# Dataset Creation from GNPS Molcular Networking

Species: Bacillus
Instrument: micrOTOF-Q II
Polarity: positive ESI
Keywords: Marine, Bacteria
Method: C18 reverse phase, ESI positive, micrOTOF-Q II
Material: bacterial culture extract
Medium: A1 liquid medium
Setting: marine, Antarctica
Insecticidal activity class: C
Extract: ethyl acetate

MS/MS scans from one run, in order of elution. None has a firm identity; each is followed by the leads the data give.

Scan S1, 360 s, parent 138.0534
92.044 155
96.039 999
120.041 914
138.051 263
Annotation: Best ion formula, uncertain: C5H9NNaO2+.

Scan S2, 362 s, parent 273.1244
106.067 37
115.051 151 C4H7N2O2+ loss of C11H10O
116.056 37
117.067 96
123.077 118 C3H11N2O3+ loss of C12H6
130.066 39 C9H8N+ loss of C6H9NO3
136.075 36 C8H10NO+ loss of C7H7NO2
143.074 71
144.079 150 C10H10N+ loss of C5H7NO3
182.089 40
195.083 53
254.118 30
255.112 137 C15H15N2O2+ loss of H2O
256.108 37
257.153 31
271.141 42
271.215 31
273.123 999 precursor
Annotation: Likely formula C15H16N2O3 ([M+H]+, ion C15H17N2O3+). A better scan would help confirm this. Confidence 0.74.

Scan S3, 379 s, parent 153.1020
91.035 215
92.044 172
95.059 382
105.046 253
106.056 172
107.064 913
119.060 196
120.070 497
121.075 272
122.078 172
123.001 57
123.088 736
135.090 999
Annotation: Best ion formula, uncertain: C8H13N2O+. A better scan would help confirm this.

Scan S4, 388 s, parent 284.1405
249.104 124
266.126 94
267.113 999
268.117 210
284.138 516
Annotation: Likely metal adduct ion. Confidence 0.69.

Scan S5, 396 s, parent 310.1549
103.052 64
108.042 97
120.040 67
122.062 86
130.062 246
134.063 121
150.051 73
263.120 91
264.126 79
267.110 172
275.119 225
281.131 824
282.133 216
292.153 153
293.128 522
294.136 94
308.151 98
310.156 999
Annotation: Best ion formula, uncertain: C18H20N3O2+. A better scan would help confirm this.

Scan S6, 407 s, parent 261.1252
91.050 125 C2H7N2O2+ loss of C12H10O
98.044 46
103.052 847 C8H7+ loss of C6H10N2O3
104.054 61
105.066 52 C3H9N2O2+ loss of C11H8O
107.048 113 C7H7O+ loss of C7H10N2O2
120.080 999 C8H10N+ loss of C6H7NO3
121.083 109
261.124 300 precursor
Annotation: Likely formula C14H16N2O3 ([M+H]+, ion C14H17N2O3+). Confidence 0.79.

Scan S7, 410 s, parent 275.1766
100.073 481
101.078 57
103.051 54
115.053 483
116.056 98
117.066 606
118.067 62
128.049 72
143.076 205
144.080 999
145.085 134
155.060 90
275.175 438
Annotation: Formula candidates: C16H23N2O2+, score 0.37. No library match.

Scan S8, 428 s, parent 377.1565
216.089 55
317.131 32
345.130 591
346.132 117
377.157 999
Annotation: Precursor loses CH4O to 345.130. Formula candidates: C15H25N2O9+, score 0.19. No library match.

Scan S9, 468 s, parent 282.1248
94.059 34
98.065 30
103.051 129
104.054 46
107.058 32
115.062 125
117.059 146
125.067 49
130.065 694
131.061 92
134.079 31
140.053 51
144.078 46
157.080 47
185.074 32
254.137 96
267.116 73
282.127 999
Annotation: Formula candidates: C13H20N3O2S+, score 0.40. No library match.

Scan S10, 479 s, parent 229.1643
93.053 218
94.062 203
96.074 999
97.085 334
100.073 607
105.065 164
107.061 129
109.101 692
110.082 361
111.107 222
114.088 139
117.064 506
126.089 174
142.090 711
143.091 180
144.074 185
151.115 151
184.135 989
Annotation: Precursor loses C6H6 to 151.115. Small ions: 117.064 C4H9N2O2+, 109.101 C8H13+. No formula scored well. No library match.

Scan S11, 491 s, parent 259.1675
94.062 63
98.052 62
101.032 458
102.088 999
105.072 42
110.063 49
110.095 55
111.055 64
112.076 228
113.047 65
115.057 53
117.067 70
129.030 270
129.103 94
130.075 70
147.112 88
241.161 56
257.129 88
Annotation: Small ions: 129.103 C6H13N2O+. No formula scored well. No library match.

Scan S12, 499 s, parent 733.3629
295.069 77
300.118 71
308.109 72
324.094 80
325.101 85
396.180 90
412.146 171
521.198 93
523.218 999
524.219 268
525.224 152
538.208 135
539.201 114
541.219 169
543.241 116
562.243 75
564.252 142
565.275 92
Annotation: No formula scored well. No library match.

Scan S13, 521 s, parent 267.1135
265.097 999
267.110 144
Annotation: Best ion formula, uncertain: C16H15N2O2+.

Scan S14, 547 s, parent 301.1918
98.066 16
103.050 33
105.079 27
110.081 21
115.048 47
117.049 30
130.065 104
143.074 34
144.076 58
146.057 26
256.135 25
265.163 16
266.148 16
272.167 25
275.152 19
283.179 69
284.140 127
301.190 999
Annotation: Best ion formula, uncertain: C18H25N2O2+.

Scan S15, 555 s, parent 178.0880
94.051 146
103.053 169 C8H7+ loss of C2H5NO2
104.051 433 C7H6N+ loss of C3H6O2
105.068 213 C8H9+ loss of C2H3NO2
106.065 847 C7H8N+ loss of C3H4O2
108.049 244
109.090 146
110.052 200
116.052 183
117.055 210
118.067 220
120.042 250 C7H6NO+ loss of C3H6O
130.061 139
133.051 549
134.060 999 C8H8NO+ loss of C2H4O
150.092 268 C9H12NO+ loss of CO
164.090 156
178.085 186 precursor
Annotation: Likely formula C10H11NO2 ([M+H]+, ion C10H12NO2+). Confidence 0.83.
